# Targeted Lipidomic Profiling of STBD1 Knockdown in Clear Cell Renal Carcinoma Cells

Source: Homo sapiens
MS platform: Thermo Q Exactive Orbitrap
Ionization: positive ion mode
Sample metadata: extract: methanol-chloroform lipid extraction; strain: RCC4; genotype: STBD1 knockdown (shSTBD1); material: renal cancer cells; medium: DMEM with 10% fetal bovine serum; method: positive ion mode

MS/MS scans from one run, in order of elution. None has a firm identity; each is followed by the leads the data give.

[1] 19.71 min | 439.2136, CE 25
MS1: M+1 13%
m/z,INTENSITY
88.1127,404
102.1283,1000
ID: Small ions: 102.1283 C6H16N+, 88.1127 C5H14N+. No confident formula. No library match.

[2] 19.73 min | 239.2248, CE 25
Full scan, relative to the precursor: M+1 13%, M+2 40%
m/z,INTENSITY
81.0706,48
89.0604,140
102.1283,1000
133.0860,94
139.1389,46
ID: Small ions: 102.1283 C6H16N+. No confident formula. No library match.

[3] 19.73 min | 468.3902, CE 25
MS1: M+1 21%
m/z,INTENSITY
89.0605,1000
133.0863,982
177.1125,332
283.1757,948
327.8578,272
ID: Ion C24H54NO7+, likely [M+NH4]+ of C24H50O7; structure open. Likely class: Organooxygen compounds. Confidence 0.77.
Structure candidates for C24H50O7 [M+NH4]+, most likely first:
- Hexaethylene glycol monododecyl ether, CCCCCCCCCCCCOCCOCCOCCOCCOCCOCCO: 14%
- CCCCCCCCCCC(C)OCCOCCOCCOCCOCCOCCO (in silico): 10%
- CC(C)CC(C)CC(CC(C)C)OCCOCCOCCOCCOCCOCCO: 5%
- not listed: 71%

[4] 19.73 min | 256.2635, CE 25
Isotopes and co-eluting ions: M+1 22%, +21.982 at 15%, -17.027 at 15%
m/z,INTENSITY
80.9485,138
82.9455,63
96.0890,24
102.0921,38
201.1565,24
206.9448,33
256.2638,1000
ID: Composition C16H34NO+; not identified further. Another ion of the same compound would help confirm this.

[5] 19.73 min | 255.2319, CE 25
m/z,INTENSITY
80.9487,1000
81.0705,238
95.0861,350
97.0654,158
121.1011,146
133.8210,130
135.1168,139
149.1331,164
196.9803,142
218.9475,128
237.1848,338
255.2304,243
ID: Fragments: 95.0861 C7H11+, 81.0705 C6H9+. Composition C16H31O2+; not identified further. Some main peaks are unassigned, so the spectrum may be mixed. The spectrum may be mixed.

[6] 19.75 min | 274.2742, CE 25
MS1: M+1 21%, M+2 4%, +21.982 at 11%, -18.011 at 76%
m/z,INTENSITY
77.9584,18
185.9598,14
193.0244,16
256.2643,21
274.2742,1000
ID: Precursor loses H2O to 256.2643. Ion formula probably C16H36NO2+.

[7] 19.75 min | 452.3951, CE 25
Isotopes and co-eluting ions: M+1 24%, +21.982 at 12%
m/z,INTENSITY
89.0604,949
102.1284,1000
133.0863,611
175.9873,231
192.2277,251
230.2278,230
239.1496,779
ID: Ion formula probably C24H54NO6+. Confidence 0.85.

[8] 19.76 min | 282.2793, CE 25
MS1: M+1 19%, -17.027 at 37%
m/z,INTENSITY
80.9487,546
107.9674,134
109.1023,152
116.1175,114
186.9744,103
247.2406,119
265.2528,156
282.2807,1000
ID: Precursor loses NH3 to 265.2528. Ion formula probably C18H36NO+.

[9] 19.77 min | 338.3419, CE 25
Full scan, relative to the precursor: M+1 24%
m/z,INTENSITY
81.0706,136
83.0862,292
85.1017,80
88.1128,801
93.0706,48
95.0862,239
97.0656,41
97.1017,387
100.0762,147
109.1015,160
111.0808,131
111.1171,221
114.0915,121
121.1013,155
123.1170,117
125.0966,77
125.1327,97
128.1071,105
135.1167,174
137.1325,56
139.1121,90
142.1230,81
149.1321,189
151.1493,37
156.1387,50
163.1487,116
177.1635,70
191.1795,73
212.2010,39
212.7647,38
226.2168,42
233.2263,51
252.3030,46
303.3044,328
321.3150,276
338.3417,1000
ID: Peaks explained: 97.1017 C7H13+, 95.0862 C7H11+, 88.1128 C5H14N+, 83.0862 C6H11+. Ion C22H44NO+, likely [M+H]+ of C22H43NO; structure open. Confidence 0.95.

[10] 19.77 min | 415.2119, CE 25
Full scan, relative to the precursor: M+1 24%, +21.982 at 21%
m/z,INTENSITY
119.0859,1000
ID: Ion formula probably C24H31O6+. Confidence 0.83.
Structure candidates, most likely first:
- Schizandrin, COc1cc2c(c(OC)c1OC)-c1c(cc(OC)c(OC)c1OC)CC(C)(O)C(C)C2 as [M+H-H2O]+: 47%
- Dimethyldibenzylidene sorbitol, Cc1ccc(C2OC3COC(c4ccc(C)c(C)c4)OC3C(C(O)CO)O2)cc1C as [M+H]+: 6%
- not listed: 47%

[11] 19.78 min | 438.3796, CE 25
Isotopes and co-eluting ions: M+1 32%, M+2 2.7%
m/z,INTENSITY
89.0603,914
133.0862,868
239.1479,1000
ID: Composition C23H52NO6+; not identified further. Likely class: Organooxygen compounds. Confidence 0.97.

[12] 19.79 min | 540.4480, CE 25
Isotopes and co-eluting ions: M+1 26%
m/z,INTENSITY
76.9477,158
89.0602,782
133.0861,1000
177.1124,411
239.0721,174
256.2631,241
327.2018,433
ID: Tentatively CCCCCCCCCCCCCCOCCOCCOCCOCCOCCOCCOCCO or a related isomer (C28H58O8, [M+NH4]+). Confidence 0.59.
Structure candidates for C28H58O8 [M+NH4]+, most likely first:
- CCCCCCCCCCCCCCOCCOCCOCCOCCOCCOCCOCCO: 59%
- not listed: 41%

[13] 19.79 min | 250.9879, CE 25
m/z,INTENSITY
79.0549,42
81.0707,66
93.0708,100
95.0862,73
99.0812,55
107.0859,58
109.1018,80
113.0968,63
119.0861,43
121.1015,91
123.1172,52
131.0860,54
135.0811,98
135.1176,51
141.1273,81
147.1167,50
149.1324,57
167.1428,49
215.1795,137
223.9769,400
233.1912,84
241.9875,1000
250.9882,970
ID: Precursor loses HCN to 223.9769. No confident formula. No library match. The spectrum may be mixed.

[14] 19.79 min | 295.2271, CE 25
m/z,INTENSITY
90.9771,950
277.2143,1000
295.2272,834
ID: Composition C18H31O3+; not identified further. This scan alone may not settle the call. The spectrum may be mixed.

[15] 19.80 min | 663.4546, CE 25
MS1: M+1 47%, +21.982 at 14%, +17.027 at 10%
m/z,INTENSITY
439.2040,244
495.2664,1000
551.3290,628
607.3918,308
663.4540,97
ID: [M+H]+ of C42H63O4P, probably Tris(2,4-di-tert-butylphenyl)phosphate, CC(C)(C)c1ccc(OP(=O)(Oc2ccc(C(C)(C)C)cc2C(C)(C)C)Oc2ccc(C(C)(C)C)cc2C(C)(C)C)c(C(C)(C)C)c1.

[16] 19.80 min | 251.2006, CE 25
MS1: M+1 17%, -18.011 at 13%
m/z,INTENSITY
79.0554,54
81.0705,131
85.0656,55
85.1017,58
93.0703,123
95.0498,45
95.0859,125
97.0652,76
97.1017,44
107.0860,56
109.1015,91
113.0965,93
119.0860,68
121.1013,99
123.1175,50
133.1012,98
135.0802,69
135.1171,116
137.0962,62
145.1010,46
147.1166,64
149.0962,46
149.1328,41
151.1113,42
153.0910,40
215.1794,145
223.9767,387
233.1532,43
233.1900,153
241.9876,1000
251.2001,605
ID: Precursor loses H2O to 233.1900, 2 H2O to 215.1794. Small ions: 95.0859 C7H11+, 93.0703 C7H9+, 81.0705 C6H9+. No confident formula. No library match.
